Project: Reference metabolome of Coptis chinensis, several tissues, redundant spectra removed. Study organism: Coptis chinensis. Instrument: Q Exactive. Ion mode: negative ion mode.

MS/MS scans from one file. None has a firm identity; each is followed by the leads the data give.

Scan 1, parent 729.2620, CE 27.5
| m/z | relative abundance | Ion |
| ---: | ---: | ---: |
| 59.014 | 3 |  |
| 67.019 | 4 |  |
| 71.014 | 4 |  |
| 85.030 | 5 | C4H5O2- |
| 93.034 | 18 | C6H5O- |
| 101.024 | 2 |  |
| 111.045 | 6 | C6H7O2- |
| 134.037 | 10 |  |
| 137.024 | 4 | C7H5O3- |
| 149.061 | 6 | C9H9O2- |
| 155.035 | 5 | C7H7O4- |
| 173.046 | 100 | C7H9O5- |
| 178.027 | 8 |  |
| 191.057 | 6 | C7H11O6- |
| 193.051 | 28 | C10H9O4- |
| 232.074 | 4 |  |
| 247.097 | 7 |  |
| 291.088 | 5 | C15H15O6- |
| 367.104 | 4 | C17H19O9- |
| 729.262 | 51 | precursor |
Call: Ion formula probably C33H45O18-.

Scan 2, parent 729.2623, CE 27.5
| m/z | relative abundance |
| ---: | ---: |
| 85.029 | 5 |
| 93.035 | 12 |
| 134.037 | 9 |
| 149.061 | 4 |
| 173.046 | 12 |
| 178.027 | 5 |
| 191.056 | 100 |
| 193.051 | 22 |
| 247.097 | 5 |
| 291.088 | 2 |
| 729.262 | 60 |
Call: Ranked ion formulas (unconfirmed): C33H45O18- (92% of fragment height). Top candidate: [M-H]- of C33H46O18. Assuming C33H45O18-: assigned ions: 247.097 C14H15O4-, 193.051 C10H9O4-, 191.056 C7H11O6-, 173.046 C7H9O5-, 149.061 C9H9O2-, 93.035 C6H5O-, 85.029 C4H5O2-.

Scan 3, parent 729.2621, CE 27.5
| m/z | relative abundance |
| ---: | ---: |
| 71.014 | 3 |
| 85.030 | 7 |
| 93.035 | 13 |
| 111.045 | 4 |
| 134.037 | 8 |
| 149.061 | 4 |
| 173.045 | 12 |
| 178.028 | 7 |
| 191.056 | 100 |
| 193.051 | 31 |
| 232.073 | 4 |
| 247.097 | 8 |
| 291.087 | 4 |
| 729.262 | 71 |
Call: Ranked ion formulas (unconfirmed): C33H45O18- (100% of fragment height). Top candidate: [M-H]- of C33H46O18. Assuming C33H45O18-: main product ions: 247.097 C14H15O4-, 193.051 C10H9O4-, 191.056 C7H11O6-, 173.045 C7H9O5-, 149.061 C9H9O2-, 111.045 C6H7O2-, 93.035 C6H5O-, 85.030 C4H5O2-.

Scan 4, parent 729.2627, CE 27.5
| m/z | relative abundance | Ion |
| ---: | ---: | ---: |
| 50.989 | 1 |  |
| 59.014 | 9 | C2H3O2- |
| 61.988 | 4 |  |
| 69.021 | 2 |  |
| 71.014 | 7 | C3H3O2- |
| 85.029 | 2 |  |
| 89.024 | 8 | C3H5O3- |
| 101.024 | 3 | C4H5O3- |
| 113.025 | 3 | C5H5O3- |
| 134.976 | 2 |  |
| 147.046 | 2 | C9H7O2- |
| 149.024 | 12 | C8H5O3- |
| 150.032 | 3 |  |
| 164.048 | 32 | C9H8O3-• |
| 165.055 | 3 | C9H9O3- |
| 175.003 | 2 |  |
| 176.011 | 1 |  |
| 177.020 | 2 | C9H5O4- |
| 179.071 | 7 | C10H11O3- |
| 190.027 | 30 | C10H6O4-• |
| 191.034 | 2 |  |
| 191.056 | 10 | C7H11O6- |
| 193.051 | 3 | C10H9O4- |
| 205.051 | 45 | C11H9O4- |
| 206.058 | 9 | C11H10O4-• |
| 208.038 | 3 |  |
| 221.082 | 17 | C12H13O4- |
| 223.061 | 42 | C11H11O5- |
| 237.077 | 6 | C12H13O5- |
| 250.049 | 2 |  |
| 265.072 | 24 | C13H13O6- |
| 457.432 | 2 |  |
| 465.142 | 7 | C22H25O11- |
| 483.151 | 2 | C22H27O12- |
| 567.188 | 2 | C30H31O11- (loss of C3H14O7) |
| 729.262 | 100 | precursor |
Call: Ion formula probably C33H45O18-.

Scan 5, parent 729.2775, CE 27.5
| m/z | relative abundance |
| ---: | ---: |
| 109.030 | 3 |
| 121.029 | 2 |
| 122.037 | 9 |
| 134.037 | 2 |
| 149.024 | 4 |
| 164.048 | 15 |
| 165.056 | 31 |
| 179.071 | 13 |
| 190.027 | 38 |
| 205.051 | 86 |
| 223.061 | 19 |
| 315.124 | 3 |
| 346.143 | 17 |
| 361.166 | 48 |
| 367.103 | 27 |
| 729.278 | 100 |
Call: Ranked ion formulas (unconfirmed): C37H45O15- (98% of fragment height); C38H41N4O11- (98% of fragment height). Top candidate: [M-H]- of C37H46O15. Assuming C37H45O15-: peaks explained: 367.103 C17H19O9-, 361.166 C20H25O6-, 223.061 C11H11O5-, 205.051 C11H9O4-, 179.071 C10H11O3-, 165.056 C9H9O3-, 149.024 C8H5O3-.

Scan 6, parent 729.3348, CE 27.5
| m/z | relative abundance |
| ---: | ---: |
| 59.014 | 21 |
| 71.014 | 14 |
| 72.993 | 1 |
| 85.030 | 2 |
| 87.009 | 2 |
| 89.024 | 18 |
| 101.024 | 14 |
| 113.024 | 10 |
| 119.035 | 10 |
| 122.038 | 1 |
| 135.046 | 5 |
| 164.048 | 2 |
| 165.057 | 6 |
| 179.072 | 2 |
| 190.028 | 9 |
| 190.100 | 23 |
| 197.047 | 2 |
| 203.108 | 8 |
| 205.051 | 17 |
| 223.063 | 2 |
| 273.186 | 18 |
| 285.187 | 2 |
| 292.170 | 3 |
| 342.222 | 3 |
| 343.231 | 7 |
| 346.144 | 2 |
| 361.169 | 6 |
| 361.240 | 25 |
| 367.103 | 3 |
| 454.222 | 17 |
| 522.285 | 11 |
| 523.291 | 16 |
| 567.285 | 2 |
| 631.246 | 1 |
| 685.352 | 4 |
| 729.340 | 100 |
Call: Small ions: 119.035 C4H7O4-, 113.024 C5H5O3-, 101.024 C4H5O3-, 89.024 C3H5O3-, 87.009 C3H3O3-, 85.030 C4H5O2-, 72.993 C2HO3-, 71.014 C3H3O2-, 59.014 C2H3O2-. Often a marker: 113.024 (hexuronic acid or hexose fragment), 89.024 (lactate); isomers are possible.

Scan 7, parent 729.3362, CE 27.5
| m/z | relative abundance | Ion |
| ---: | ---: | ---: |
| 59.014 | 15 | C2H3O2- |
| 71.014 | 11 | C3H3O2- |
| 73.030 | 6 | C3H5O2- |
| 83.014 | 3 |  |
| 85.030 | 6 | C4H5O2- |
| 101.025 | 9 | C4H5O3- |
| 113.024 | 10 | C5H5O3- |
| 125.024 | 2 |  |
| 171.103 | 2 |  |
| 191.056 | 2 |  |
| 319.229 | 20 | C20H31O3- |
| 325.203 | 2 |  |
| 327.219 | 4 |  |
| 463.270 | 20 | C26H39O7- |
| 481.281 | 70 | C26H41O8- |
| 523.292 | 100 | C28H43O9- |
| 685.349 | 2 |  |
Call: C35H53O16-; most likely C35H54O16 as [M-H]-. No structure assigned.

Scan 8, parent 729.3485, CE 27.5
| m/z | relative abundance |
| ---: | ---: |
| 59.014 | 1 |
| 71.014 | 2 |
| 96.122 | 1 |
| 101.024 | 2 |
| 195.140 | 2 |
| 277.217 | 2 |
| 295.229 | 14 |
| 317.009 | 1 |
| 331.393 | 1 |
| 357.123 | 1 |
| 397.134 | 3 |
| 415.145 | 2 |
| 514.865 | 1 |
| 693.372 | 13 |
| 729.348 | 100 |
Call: Neutral losses: HCl to 693.372. Small ions: 101.024 C4H5O3-, 71.014 C3H3O2-, 59.014 C2H3O2-.

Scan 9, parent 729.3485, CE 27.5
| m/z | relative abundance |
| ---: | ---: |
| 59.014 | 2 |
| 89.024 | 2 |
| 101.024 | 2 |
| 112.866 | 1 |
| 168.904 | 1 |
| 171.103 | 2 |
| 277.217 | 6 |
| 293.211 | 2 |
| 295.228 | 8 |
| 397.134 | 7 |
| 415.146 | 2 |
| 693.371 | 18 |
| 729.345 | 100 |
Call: Neutral losses: HCl to 693.371. Small ions: 171.103 C9H15O3-, 101.024 C4H5O3-, 89.024 C3H5O3-, 59.014 C2H3O2-.

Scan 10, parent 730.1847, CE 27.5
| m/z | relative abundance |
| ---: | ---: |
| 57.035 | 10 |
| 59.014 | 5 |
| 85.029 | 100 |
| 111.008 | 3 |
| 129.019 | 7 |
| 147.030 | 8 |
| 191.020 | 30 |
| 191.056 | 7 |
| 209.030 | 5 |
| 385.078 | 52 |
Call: Ranked ion formulas (unconfirmed): C30H36NO20- (98% of fragment height). Top candidate: [M-H]- of C30H37NO20. Assuming C30H36NO20-: fragments: 385.078 C16H17O11-, 209.030 C6H9O8-, 191.056 C7H11O6-, 191.020 C6H7O7-, 147.030 C5H7O5-, 129.019 C5H5O4-, 85.029 C4H5O2-, 59.014 C2H3O2-, 57.035 C3H5O-.

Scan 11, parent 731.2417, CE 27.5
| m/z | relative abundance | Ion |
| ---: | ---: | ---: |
| 134.037 | 20 | C8H6O2-• |
| 137.024 | 2 |  |
| 149.061 | 20 | C9H9O2- |
| 178.027 | 31 | C9H6O4-• |
| 193.051 | 100 | C10H9O4- |
| 355.104 | 38 | C16H19O9- |
| 375.071 | 3 |  |
Call: Ion formula probably C32H43O19-.

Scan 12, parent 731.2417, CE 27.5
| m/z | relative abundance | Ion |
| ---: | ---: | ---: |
| 59.014 | 7 | C2H3O2- |
| 93.035 | 7 | C6H5O- |
| 101.024 | 3 |  |
| 115.040 | 5 | C5H7O3- |
| 119.050 | 25 | C8H7O- |
| 135.045 | 4 |  |
| 137.025 | 22 | C7H5O3- |
| 155.035 | 4 | C7H7O4- |
| 163.040 | 100 | C9H7O3- |
| 173.046 | 8 | C7H9O5- |
| 179.035 | 3 |  |
| 191.056 | 29 | C7H11O6- |
| 299.077 | 7 | C13H15O8- |
| 337.093 | 44 | C16H17O8- |
| 393.142 | 15 | C16H25O11- |
| 731.250 | 6 |  |
Call: Ion formula probably C32H43O19-.

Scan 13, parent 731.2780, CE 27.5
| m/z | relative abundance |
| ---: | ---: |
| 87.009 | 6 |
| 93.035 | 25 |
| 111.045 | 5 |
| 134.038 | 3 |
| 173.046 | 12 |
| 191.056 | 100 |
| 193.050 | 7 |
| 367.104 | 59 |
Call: Ranked ion formulas (unconfirmed): C33H47O18- (92% of fragment height). Top candidate: [M-H]- of C33H48O18. Assuming C33H47O18-: main product ions: 367.104 C17H19O9-, 193.050 C10H9O4-, 191.056 C7H11O6-, 173.046 C7H9O5-, 111.045 C6H7O2-, 93.035 C6H5O-, 87.009 C3H3O3-.

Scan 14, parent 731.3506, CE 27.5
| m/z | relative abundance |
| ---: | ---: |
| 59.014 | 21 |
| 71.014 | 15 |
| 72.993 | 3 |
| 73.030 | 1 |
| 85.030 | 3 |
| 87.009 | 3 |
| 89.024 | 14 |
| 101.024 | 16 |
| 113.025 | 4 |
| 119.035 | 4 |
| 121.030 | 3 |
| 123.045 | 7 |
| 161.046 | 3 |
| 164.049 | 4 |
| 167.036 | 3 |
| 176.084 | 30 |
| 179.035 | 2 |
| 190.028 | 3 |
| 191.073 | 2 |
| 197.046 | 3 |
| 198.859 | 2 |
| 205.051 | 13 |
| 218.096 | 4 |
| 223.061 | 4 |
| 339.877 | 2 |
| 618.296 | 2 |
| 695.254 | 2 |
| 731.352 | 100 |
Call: Ranked ion formulas (unconfirmed): C35H55O16- (96% of fragment height). Top candidate: [M-H]- of C35H56O16. Assuming C35H55O16-: assigned ions: 223.061 C11H11O5-, 205.051 C11H9O4-, 197.046 C9H9O5-, 179.035 C9H7O4-, 167.036 C8H7O4-, 161.046 C6H9O5-, 123.045 C7H7O2-, 121.030 C7H5O2-, 119.035 C4H7O4-, 113.025 C5H5O3-, 101.024 C4H5O3-, 89.024 C3H5O3-, 87.009 C3H3O3-, 85.030 C4H5O2-, 73.030 C3H5O2-, 72.993 C2HO3-, 71.014 C3H3O2-, 59.014 C2H3O2-.

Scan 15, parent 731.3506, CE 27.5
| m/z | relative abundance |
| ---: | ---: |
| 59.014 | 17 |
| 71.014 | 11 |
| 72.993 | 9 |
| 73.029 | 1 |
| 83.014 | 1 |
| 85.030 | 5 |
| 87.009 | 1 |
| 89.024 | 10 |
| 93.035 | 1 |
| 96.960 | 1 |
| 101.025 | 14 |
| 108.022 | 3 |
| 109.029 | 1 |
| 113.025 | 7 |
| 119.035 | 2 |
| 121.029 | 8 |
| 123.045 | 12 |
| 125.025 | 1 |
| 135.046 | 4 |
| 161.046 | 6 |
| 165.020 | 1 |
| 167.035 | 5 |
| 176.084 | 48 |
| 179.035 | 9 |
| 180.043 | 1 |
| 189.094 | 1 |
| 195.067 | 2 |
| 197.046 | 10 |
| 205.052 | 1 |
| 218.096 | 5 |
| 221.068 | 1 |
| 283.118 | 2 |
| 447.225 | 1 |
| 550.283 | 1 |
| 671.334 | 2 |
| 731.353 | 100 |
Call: Ranked ion formulas (unconfirmed): C35H55O16- (97% of fragment height). Top candidate: [M-H]- of C35H56O16. Assuming C35H55O16-: fragments: 283.118 C14H19O6-, 197.046 C9H9O5-, 195.067 C10H11O4-, 179.035 C9H7O4-, 167.035 C8H7O4-, 161.046 C6H9O5-, 135.046 C8H7O2-, 123.045 C7H7O2-, 121.029 C7H5O2-, 119.035 C4H7O4-, 113.025 C5H5O3-, 101.025 C4H5O3-, 89.024 C3H5O3-, 85.030 C4H5O2-, 72.993 C2HO3-, 71.014 C3H3O2-, 59.014 C2H3O2-.

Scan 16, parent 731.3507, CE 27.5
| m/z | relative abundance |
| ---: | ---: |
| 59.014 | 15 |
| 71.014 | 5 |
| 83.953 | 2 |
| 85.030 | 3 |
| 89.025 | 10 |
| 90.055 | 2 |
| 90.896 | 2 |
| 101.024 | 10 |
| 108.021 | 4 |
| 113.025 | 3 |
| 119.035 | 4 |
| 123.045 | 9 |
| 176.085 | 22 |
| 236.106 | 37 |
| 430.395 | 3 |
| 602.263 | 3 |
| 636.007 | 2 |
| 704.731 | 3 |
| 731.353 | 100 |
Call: Small ions: 123.045 C7H7O2-, 113.025 C5H5O3-, 101.024 C4H5O3-, 89.025 C3H5O3-, 85.030 C4H5O2-, 71.014 C3H3O2-, 59.014 C2H3O2-. Often a marker: 89.025 (lactate); isomers are possible.
